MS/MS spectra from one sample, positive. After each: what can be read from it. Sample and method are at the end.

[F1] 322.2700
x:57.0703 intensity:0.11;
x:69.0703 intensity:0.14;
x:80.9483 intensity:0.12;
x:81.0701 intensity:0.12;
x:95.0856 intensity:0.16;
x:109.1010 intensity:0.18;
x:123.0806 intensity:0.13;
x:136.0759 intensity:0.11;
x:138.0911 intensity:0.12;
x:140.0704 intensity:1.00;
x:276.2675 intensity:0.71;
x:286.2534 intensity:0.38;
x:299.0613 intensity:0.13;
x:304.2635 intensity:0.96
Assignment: Low-mass fragments fit 109.1010 C8H13+, 95.0856 C7H11+, 81.0701 C6H9+, 69.0703 C5H9+, 57.0703 C4H9+. No confident formula. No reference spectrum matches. It comes off at 541 s.

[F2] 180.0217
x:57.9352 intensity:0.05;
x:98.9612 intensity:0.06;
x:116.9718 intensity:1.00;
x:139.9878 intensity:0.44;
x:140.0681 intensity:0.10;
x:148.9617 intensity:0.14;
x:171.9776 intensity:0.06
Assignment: Reads as inorganic or metal-containing ion. It comes off at 552 s.

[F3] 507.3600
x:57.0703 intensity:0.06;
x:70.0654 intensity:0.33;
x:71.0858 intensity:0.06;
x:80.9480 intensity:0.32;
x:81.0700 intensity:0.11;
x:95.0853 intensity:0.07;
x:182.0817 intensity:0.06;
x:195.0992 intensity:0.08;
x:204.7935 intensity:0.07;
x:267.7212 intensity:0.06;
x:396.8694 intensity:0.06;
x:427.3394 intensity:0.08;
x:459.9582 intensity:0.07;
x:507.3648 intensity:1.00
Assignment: Low-mass fragments fit 95.0853 C7H11+, 81.0700 C6H9+, 71.0858 C5H11+, 70.0654 C4H8N+, 57.0703 C4H9+. Often a marker: 70.0654 (proline immonium); isomers are possible. No confident formula. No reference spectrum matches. It comes off at 553 s.

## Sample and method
Organism or sample type: Escherichia coli
Mass spectrometer: Q Exactive
Preparation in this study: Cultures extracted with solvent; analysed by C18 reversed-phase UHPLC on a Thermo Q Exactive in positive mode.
Method: C18 RP-UHPLC positive, Q Exactive
Dataset: cheese cultures - Jan 2018
